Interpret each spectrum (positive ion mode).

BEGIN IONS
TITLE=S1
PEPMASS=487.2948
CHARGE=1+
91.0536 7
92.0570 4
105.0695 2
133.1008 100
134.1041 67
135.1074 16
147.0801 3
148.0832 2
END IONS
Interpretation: By mass alone: 133.1008 C10H13+, 91.0536 C7H7+. Formula candidates: C31H39N2O3+ (82% of fragment height). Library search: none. Observed at 458 s.

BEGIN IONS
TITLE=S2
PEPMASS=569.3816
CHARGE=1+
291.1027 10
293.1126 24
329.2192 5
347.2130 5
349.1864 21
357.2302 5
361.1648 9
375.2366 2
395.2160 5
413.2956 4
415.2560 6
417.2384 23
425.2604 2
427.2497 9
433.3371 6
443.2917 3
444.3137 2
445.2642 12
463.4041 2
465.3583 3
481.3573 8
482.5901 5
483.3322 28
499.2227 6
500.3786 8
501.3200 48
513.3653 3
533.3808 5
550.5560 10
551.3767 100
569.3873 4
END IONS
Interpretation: Tentative composition C35H53O6+. A better scan would help confirm this. Observed at 459 s.

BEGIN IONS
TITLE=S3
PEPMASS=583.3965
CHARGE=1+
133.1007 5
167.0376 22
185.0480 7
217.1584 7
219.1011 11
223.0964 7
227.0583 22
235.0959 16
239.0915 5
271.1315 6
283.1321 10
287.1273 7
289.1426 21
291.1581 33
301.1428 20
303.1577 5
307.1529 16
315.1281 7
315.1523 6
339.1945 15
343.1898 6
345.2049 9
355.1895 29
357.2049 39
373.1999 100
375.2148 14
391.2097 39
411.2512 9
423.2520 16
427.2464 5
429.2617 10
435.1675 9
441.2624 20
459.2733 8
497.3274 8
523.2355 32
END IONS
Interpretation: By mass alone: 133.1007 C10H13+. Formula candidates: C36H55O6+ (81% of fragment height). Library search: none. Observed at 459 s.

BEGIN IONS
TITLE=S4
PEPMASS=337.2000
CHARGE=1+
93.0695 6 C7H9+
95.0849 5 C7H11+
97.0649 2
99.0435 7 C5H7O2+
107.0850 6 C8H11+
109.0644 8 C7H9O+
109.1006 3
111.0438 5 C6H7O2+
111.0800 23 C7H11O+
115.0747 3
123.0799 4 C8H11O+
123.1161 3
125.0953 6 C8H13O+
127.0750 14 C7H11O2+
133.1008 24 C10H13+
135.0803 5 C9H11O+
141.0899 2
147.0816 3
149.0957 100 C10H13O+
153.0908 20 C9H13O2+
171.1010 11 C9H15O3+
217.0494 4
217.0853 4
220.9261 2
251.0086 2
281.0809 5
281.1186 3
295.1308 3
END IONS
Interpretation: Tentative composition C19H29O5+. The call may need more than this one scan. Estimated probability 0.57. Observed at 460 s.

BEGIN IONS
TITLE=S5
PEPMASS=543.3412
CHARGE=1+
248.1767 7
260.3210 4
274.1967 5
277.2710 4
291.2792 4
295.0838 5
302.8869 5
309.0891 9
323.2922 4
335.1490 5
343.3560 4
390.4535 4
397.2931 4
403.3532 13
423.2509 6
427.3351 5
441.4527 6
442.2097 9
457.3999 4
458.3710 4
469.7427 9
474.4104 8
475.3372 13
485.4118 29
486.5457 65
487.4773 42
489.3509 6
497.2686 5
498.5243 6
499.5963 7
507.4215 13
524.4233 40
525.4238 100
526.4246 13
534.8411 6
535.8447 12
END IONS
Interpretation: Tentative composition C31H47N2O6+. A better scan would help confirm this. Much of the strong signal is not assigned to this ion. Observed at 461 s.

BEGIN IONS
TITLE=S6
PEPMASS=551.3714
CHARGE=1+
133.1006 2
219.1011 4 C13H15O3+
221.0803 9 C12H13O4+
275.1274 5 C16H19O4+
275.1629 2
277.1424 21 C16H21O4+
283.1321 6 C18H19O3+
289.1425 3
293.1375 5 C16H21O5+
299.1635 3
301.1425 12 C18H21O4+
323.1632 3
339.1942 14 C22H27O3+
341.1736 43 C21H25O4+
345.2048 3
347.1832 2
349.1785 2
357.2048 16 C22H29O4+
359.1840 100 C21H27O5+
369.2040 3
391.2257 4
395.2212 5 C25H31O4+
397.2356 5 C25H33O4+
409.2357 8 C26H33O4+
413.2306 4
415.2469 6 C25H35O5+
425.2672 2
427.2469 5 C26H35O5+
465.2978 4
483.3084 8 C30H43O5+ (loss of C5H8)
END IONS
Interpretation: Likely formula C35H50O5 ([M+H]+, ion C35H51O5+). Likely class: Prenol lipids. Estimated probability 0.75. Observed at 461 s.

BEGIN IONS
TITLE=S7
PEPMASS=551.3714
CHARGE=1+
357.2230 13
359.2148 18
413.2915 3
415.2725 18
425.2706 5
427.2927 11
465.3242 10
481.3433 3
483.3080 100 C30H43O5+ (loss of C5H8)
493.3240 6
515.4124 4
533.3480 19
END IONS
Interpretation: Tentative composition C35H51O5+. A better scan would help confirm this. Estimated probability 0.75. Observed at 461 s.

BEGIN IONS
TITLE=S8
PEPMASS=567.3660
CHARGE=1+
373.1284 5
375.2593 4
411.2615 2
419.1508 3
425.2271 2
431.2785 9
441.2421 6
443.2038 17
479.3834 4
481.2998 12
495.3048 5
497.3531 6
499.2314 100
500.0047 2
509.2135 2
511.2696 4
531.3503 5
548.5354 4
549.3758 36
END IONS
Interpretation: The ion is C35H51O6+. A better scan would help confirm this. Much of the strong signal is not assigned to this ion. Observed at 462 s.

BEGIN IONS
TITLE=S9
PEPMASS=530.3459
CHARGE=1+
91.0537 3
109.0643 3
111.0800 7 C7H11O+
125.0957 3
127.0749 6 C7H11O2+
129.0906 2
133.1007 100 C10H13+
147.0801 3
149.0956 30 C10H13O+
153.0906 13 C9H13O2+
171.1011 36 C9H15O3+
189.1116 23 C9H17O4+
END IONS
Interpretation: Likely formula C31H44O6 ([M+NH4]+, ion C31H48NO6+). Estimated probability 0.86. Observed at 462 s.

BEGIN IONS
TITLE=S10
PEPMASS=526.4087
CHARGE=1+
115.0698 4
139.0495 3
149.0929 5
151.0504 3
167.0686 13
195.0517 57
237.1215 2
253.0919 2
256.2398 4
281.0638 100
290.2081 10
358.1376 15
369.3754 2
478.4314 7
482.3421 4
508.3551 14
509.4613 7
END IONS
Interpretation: The ion is C30H56NO6+. A better scan would help confirm this. Observed at 465 s.

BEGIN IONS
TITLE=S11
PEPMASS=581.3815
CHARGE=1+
109.1008 11 C8H13+
133.1008 15 C10H13+
135.1167 14 C10H15+
147.1168 11 C11H15+
179.0334 12 C9H7O4+
219.1011 15 C13H15O3+
223.0964 10 C12H15O4+
235.0962 26 C13H15O4+
237.0755 11 C12H13O5+
239.0907 12 C12H15O5+
251.0909 100 C13H15O5+
287.1270 16 C17H19O4+
289.1428 44 C17H21O4+
291.1223 16 C16H19O5+
291.1584 29 C17H23O4+
293.1369 20 C16H21O5+
299.1268 11 C18H19O4+
305.1371 15 C17H21O5+
307.1534 46 C17H23O5+
309.1326 71 C16H21O6+
337.1788 13 C22H25O3+
341.1739 19 C21H25O4+
343.1897 19 C21H27O4+
353.1750 17 C22H25O4+
355.1898 36 C22H27O4+
359.1849 22 C21H27O5+
371.1846 40 C22H27O5+
373.1999 27 C22H29O5+
389.1945 75 C22H29O6+
409.2370 16 C26H33O4+
427.2467 35 C26H35O5+
441.2624 17 C27H37O5+
495.3110 13 C31H43O5+ (loss of C5H10O)
509.3257 17 C32H45O5+ (loss of C4H8O)
513.3207 20 C31H45O6+ (loss of C5H8)
581.3829 13 C36H53O6+ (precursor)
END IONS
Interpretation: Tentative composition C36H53O6+. Estimated probability 0.58. Observed at 465 s.

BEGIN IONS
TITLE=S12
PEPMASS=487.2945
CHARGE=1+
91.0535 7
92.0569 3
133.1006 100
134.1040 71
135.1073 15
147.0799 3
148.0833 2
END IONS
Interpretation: By mass alone: 133.1006 C10H13+, 91.0535 C7H7+. Formula candidates: C31H39N2O3+ (83% of fragment height). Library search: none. Observed at 467 s.

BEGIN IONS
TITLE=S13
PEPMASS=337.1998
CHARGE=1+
93.0692 5 C7H9+
95.0851 6 C7H11+
97.0640 5 C6H9O+
99.0434 9 C5H7O2+
107.0847 6 C8H11+
109.0645 12 C7H9O+
109.1011 4 C8H13+
111.0437 3
111.0798 20 C7H11O+
123.0800 6 C8H11O+
125.0953 8 C8H13O+
127.0749 12 C7H11O2+
133.1006 21 C10H13+
135.0792 5 C9H11O+
147.0789 4
149.0955 100 C10H13O+
153.0903 20 C9H13O2+
161.9443 2
171.1014 12 C9H15O3+
211.2377 3
217.0840 4
281.0765 4
END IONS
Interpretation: Tentative composition C19H29O5+. The call may need more than this one scan. Estimated probability 0.62. Observed at 468 s.

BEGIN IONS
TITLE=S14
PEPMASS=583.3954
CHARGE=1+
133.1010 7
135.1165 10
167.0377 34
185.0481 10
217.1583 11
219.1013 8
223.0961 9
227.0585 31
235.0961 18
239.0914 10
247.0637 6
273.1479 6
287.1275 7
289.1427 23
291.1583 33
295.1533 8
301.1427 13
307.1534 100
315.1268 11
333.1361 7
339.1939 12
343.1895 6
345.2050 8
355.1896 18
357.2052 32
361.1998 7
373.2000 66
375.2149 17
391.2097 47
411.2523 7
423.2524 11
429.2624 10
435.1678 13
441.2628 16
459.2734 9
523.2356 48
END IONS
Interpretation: By mass alone: 135.1165 C10H15+, 133.1010 C10H13+. No confident formula. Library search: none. Observed at 469 s.

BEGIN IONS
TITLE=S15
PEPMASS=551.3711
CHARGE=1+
219.1011 4
221.0802 8 C12H13O4+
275.1269 4 C16H19O4+
277.1425 15 C16H21O4+
283.1321 6 C18H19O3+
289.1429 2
299.1631 2
301.1425 10 C18H21O4+
323.1634 3
339.1940 11 C22H27O3+
341.1736 44 C21H25O4+
345.2050 2
347.1838 2
357.2047 14 C22H29O4+
359.1839 100 C21H27O5+
369.2039 2
391.2253 3
395.2214 4
397.2361 5 C25H33O4+
409.2358 6 C26H33O4+
413.2308 4
415.2462 5 C25H35O5+
425.2677 2
427.2464 5 C26H35O5+
465.2987 4
483.3088 6 C30H43O5+ (loss of C5H8)
END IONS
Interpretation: Likely formula C35H50O5 ([M+H]+, ion C35H51O5+). Likely class: Prenol lipids. Estimated probability 0.75. Observed at 470 s.

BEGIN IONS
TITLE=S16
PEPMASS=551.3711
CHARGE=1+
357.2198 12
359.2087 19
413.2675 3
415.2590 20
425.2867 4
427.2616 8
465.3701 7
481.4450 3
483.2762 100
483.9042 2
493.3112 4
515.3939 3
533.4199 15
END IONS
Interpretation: Tentative composition C35H51O5+. A better scan would help confirm this. Much of the strong signal is not assigned to this ion. Observed at 470 s.

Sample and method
Source given for the study: soil microbial community
Acquired on: LTQ Orbitrap Velos Pro
Study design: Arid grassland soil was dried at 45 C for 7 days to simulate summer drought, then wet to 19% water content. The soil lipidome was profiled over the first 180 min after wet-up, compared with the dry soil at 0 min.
Material: arid grassland soil
Method: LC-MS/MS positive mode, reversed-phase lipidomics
Treatment: dry soil, no rewetting
Time: 0 min after wet-up
Project: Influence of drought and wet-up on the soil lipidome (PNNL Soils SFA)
